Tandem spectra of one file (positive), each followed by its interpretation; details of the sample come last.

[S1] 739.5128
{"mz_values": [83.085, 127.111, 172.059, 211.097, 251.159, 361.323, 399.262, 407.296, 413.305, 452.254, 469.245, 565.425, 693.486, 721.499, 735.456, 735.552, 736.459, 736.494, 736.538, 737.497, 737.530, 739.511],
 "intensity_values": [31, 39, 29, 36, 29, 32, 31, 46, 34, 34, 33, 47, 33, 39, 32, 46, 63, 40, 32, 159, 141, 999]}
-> Neutral losses: H2O to 721.499. By mass alone: 83.085 C6H11+. Observed at 490 s.

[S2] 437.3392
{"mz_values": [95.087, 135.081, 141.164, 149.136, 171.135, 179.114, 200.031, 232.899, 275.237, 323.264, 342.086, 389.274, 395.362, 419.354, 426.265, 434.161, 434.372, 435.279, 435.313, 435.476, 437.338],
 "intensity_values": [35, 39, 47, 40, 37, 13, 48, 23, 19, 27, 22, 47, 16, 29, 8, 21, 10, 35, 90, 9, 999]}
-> By mass alone: 141.164 C10H21+, 95.087 C7H11+. Observed at 492 s.

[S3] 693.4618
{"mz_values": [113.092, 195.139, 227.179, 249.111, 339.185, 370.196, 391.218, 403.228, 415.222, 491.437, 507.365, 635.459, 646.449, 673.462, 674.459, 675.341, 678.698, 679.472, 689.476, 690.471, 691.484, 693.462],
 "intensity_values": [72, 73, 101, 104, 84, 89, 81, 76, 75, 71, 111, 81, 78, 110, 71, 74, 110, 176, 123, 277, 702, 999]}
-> Tentative composition C37H66NaO10+. This ion alone may not settle the call. Observed at 493 s.

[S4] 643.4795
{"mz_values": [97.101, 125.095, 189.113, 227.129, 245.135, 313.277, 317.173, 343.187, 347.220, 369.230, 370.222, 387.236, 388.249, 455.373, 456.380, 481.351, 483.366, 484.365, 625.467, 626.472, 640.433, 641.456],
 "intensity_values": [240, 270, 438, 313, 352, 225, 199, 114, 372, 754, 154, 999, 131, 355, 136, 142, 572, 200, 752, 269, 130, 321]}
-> Tentative composition C36H67O9+. Observed at 495 s.
Annotated peaks: 625.467 C36H65O8+ (loss of H2O); 483.366 C28H51O6+; 481.351 C28H49O6+; 455.373 C27H51O5+; 387.236 C20H35O7+; 369.230 C20H33O6+; 347.220 C21H31O4+; 343.187 C21H27O4+; 317.173 C19H25O4+; 313.277 C19H37O3+; 245.135 C19H17+; 227.129 C12H19O4+; 189.113 C9H17O4+; 125.095 C8H13O+; 97.101 C7H13+

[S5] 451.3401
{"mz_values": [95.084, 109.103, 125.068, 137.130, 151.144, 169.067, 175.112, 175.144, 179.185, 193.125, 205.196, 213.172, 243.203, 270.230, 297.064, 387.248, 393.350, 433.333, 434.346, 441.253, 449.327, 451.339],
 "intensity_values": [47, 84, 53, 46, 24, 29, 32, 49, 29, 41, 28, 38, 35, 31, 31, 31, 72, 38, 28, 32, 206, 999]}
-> Neutral losses: H2O to 433.333. By mass alone: 109.103 C8H13+. Observed at 496 s.

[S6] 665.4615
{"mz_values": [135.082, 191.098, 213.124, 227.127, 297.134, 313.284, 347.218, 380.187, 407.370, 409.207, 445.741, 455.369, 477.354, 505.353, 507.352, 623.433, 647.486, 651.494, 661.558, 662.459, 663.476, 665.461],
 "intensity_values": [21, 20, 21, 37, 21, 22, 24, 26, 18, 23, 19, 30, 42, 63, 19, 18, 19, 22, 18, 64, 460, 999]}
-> Tentative composition C36H66NaO9+. This ion alone may not settle the call. Observed at 497 s.

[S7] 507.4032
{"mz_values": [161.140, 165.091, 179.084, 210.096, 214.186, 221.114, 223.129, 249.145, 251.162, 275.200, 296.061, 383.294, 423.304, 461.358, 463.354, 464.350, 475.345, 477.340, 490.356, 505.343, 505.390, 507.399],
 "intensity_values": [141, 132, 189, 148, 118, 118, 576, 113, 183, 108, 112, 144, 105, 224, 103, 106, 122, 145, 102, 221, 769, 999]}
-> Neutral losses: C2H6O to 461.358. By mass alone: 161.140 C6H17N4O+. Observed at 511 s.

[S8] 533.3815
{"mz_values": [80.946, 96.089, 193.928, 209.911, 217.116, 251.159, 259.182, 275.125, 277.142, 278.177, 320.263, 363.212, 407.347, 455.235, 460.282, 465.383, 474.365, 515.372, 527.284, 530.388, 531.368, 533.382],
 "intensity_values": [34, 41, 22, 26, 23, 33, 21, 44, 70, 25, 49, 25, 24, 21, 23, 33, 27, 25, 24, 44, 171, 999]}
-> Neutral losses: H2O to 515.372. Candidate ion formulas, none certain: C27H53N2O8+ 0.36. Observed at 515 s.

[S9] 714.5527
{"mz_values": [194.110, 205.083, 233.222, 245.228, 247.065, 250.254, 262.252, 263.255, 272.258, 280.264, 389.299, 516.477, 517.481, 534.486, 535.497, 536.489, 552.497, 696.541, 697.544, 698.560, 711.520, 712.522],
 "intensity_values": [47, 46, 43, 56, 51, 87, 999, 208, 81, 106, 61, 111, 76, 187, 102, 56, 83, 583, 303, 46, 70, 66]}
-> Tentatively the lipid HexCer 34:2;O3 (C40H75NO9, [M+H]+). Observed at 517 s.
Annotated peaks: 696.541 C40H74NO8+ (loss of H2O); 552.497 C34H66NO4+; 534.486 C34H64NO3+; 516.477 C34H62NO2+; 280.264 C18H34NO+; 272.258 C16H34NO2+; 262.252 C18H32N+; 250.254 C17H32N+; 245.228 C18H29+

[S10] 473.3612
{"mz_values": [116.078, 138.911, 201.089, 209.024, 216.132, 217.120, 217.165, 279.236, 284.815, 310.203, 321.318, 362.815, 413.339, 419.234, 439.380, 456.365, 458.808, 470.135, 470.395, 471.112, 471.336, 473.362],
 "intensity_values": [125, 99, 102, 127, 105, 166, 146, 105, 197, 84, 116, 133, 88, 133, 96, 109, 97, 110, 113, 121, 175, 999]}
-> Neutral losses: C2H4O2 to 413.339. Observed at 526 s.

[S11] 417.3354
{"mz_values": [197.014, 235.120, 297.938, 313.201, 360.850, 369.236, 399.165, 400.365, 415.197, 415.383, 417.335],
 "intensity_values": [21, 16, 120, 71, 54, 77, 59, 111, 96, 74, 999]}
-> Tentative composition C27H45O3+. A better scan would help confirm this. Observed at 528 s.

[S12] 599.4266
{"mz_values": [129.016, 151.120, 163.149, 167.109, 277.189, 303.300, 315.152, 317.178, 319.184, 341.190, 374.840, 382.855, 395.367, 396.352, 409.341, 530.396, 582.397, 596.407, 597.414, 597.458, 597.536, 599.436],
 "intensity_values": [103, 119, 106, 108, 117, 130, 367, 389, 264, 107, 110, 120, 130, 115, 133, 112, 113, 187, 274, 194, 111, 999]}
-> Neutral losses: NH3 to 582.397, C8H13NO5 to 396.352. Candidate ion formulas, none certain: C32H59N2O8+ 0.20. Observed at 530 s.

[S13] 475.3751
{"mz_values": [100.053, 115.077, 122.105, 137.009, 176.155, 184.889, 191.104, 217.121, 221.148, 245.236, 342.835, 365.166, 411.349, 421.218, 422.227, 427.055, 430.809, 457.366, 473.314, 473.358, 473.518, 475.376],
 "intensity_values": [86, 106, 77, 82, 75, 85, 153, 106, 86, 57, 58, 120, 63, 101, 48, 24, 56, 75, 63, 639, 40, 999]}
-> Neutral losses: H2O to 457.366. Candidate ion formulas, none certain: C25H51N2O6+ 0.41. Observed at 531 s.

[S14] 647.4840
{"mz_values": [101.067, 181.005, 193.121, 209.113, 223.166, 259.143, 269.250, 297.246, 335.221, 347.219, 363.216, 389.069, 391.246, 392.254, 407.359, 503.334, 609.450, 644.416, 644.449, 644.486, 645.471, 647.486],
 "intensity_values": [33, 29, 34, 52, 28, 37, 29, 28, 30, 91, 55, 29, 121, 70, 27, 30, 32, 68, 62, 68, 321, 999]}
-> Candidate ion formulas, none certain: C37H68NaO7+ 0.08. Observed at 533 s.

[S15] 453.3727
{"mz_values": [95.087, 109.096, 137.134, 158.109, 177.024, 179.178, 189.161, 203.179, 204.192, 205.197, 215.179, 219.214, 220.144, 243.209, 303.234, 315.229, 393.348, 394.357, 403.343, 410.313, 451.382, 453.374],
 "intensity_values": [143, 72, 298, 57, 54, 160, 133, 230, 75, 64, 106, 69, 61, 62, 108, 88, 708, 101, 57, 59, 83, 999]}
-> Tentative composition C31H49O2+. Observed at 536 s.
Annotated peaks: 453.374 precursor; 393.348 C29H45+ (loss of C2H4O2); 315.229 C21H31O2+; 303.234 C20H31O2+; 243.209 C18H27+; 215.179 C16H23+; 205.197 C15H25+; 203.179 C15H23+; 179.178 C13H23+; 137.134 C10H17+; 95.087 C7H11+

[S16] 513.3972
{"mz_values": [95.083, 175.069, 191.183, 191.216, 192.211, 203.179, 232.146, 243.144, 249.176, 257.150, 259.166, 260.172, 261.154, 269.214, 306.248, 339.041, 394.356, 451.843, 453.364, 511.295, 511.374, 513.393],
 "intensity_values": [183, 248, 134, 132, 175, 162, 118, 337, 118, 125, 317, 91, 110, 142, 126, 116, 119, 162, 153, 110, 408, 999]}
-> Tentative composition C33H53O4+. A better scan would help confirm this. Much of the strong signal is not assigned to this ion. Observed at 537 s.

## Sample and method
Mass spectrometer: maXis
Study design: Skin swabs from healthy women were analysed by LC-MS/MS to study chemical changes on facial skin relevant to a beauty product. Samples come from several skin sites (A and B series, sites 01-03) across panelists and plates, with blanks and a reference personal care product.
Method: C18 reverse phase, ESI positive, maXis
Run type: blank
Project: Shiseido skin samples
